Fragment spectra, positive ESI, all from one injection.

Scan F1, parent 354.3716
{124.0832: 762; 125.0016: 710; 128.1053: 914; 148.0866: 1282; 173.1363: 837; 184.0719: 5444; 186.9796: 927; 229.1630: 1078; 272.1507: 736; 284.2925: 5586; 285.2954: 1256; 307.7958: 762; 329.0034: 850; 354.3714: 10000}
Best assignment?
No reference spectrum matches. No formula scored well. Low-mass fragments fit 148.0866 C8H10N3+. Observed at 11.4 min.

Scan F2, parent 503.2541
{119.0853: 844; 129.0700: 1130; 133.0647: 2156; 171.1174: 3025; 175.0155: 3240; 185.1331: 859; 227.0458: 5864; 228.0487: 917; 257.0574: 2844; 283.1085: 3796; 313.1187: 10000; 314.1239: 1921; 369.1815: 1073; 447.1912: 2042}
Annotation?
Tentative composition C28H40O6P+. Confidence 0.52. Observed at 8.7 min.
Fragment ions: 119.0853 C9H11+ | 129.0700 C10H9+ | 133.0647 C9H9O+ | 171.1174 C13H15+ | 175.0155 C6H8O4P+ | 185.1331 C14H17+ | 227.0458 C10H12O4P+ | 257.0574 C11H14O5P+ | 283.1085 C14H20O4P+ | 313.1187 C15H22O5P+ | 369.1815 C19H30O5P+ | 447.1912 C24H32O6P+ (C4H8 lost)

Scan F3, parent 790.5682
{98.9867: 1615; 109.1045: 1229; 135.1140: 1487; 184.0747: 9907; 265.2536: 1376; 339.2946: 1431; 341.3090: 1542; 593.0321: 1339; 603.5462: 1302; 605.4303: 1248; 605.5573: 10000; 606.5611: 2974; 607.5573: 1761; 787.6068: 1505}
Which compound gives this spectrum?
Tentative composition C46H81NO7P+. This scan alone may not settle the call. Observed at 11.8 min.

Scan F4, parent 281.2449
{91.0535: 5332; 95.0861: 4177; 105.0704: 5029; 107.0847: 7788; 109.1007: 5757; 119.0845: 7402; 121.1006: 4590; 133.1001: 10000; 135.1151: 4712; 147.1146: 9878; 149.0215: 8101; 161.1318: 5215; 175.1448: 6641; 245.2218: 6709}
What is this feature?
Tentative composition C18H33O2+. This scan alone may not settle the call. Observed at 8.6 min.

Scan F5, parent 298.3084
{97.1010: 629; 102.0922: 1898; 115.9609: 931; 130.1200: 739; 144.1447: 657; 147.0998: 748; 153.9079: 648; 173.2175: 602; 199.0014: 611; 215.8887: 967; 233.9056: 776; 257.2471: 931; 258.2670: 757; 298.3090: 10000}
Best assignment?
Tentative composition C19H40NO+. This scan alone may not settle the call. Observed at 9.6 min.

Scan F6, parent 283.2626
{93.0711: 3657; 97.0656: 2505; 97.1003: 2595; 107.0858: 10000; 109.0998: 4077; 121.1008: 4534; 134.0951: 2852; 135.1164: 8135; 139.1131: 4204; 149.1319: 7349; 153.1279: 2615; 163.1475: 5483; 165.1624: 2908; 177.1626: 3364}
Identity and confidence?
Composition C18H35O2+; not identified further. This scan alone may not settle the call. Observed at 9.3 min.

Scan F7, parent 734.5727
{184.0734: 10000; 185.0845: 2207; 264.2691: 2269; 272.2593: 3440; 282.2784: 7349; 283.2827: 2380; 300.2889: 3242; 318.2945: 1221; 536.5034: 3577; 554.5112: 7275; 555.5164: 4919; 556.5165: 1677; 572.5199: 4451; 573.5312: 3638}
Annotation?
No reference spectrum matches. No formula scored well. Losses from the precursor: C6H10O5 to 572.5199, C6H12O6 to 554.5112. Observed at 10.4 min.

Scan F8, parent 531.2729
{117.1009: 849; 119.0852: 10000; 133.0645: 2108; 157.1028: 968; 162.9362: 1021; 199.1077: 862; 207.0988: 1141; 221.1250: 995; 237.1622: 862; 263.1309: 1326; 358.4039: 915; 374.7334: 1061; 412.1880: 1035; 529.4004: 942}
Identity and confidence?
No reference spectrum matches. No formula scored well. Low-mass fragments fit 119.0852 C9H11+. Observed at 9.1 min.

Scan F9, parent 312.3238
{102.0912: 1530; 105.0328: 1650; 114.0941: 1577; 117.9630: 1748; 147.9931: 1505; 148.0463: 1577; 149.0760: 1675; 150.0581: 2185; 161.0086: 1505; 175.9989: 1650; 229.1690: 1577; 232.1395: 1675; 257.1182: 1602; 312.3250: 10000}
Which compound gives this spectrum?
Tentative composition C20H42NO+. This scan alone may not settle the call. Much of the strong signal is not assigned to this ion. Observed at 10.1 min.

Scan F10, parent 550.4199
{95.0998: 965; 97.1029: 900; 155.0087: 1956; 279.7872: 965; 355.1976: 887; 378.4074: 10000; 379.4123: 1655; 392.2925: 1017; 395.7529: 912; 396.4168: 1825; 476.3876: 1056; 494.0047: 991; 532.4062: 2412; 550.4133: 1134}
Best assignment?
Tentatively the lipid LPE O-24:1 (C29H60NO6P, [M+H]+). This scan alone may not settle the call. Confidence 0.66. Observed at 9.9 min.
Fragment ions: 378.4074 C26H52N+ | 392.2925 C20H43NO4P+ | 476.3876 C26H55NO4P+ (C3H6O2 lost)

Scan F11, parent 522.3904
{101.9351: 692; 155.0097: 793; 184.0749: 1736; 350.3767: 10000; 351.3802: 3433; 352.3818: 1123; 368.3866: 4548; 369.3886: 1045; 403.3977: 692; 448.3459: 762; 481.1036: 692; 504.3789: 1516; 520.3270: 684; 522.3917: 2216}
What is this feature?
Likely the lipid LPE O-22:1 (C27H56NO6P, [M+H]+). Confidence 0.76. Observed at 8.9 min.
Fragment ions: 155.0097 C3H8O5P+ | 350.3767 C24H48N+ | 368.3866 C24H50NO+ | 504.3789 C27H55NO5P+ (H2O lost) | 522.3917 precursor

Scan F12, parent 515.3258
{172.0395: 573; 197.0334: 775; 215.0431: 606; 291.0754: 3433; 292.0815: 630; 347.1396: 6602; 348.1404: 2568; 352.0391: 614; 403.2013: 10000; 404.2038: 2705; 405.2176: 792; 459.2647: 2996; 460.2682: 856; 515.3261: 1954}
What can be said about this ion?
Tentative composition C31H48O4P+. This scan alone may not settle the call. Confidence 0.67. Observed at 11.1 min.
Fragment ions: 347.1396 C19H24O4P+ | 403.2013 C23H32O4P+ | 405.2176 C23H34O4P+ | 459.2647 C27H40O4P+ (C4H8 lost) | 515.3261 precursor

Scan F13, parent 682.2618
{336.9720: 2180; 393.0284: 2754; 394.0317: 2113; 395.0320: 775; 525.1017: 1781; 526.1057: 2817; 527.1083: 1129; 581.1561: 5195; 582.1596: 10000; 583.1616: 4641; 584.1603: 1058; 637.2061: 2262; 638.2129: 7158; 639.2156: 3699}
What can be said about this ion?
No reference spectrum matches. No formula scored well. Losses from the precursor: C2H7N to 637.2061. Observed at 9.7 min.

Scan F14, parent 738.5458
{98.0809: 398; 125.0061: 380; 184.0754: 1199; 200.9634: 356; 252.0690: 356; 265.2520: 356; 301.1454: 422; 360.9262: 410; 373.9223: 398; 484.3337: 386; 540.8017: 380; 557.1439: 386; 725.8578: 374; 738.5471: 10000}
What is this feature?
Tentative composition C42H77NO7P+. This scan alone may not settle the call. Observed at 11.0 min.

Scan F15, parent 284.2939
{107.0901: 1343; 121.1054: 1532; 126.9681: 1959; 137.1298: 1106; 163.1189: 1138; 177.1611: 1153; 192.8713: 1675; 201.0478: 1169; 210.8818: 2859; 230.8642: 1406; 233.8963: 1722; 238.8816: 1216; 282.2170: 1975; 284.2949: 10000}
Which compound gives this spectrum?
Tentative composition C18H38NO+. Much of the strong signal is not assigned to this ion. Observed at 9.2 min.

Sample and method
Organism or sample type: Homo sapiens
Mass spectrometer: maXis
Sample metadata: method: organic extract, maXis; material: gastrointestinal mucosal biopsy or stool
Project: Human dataset
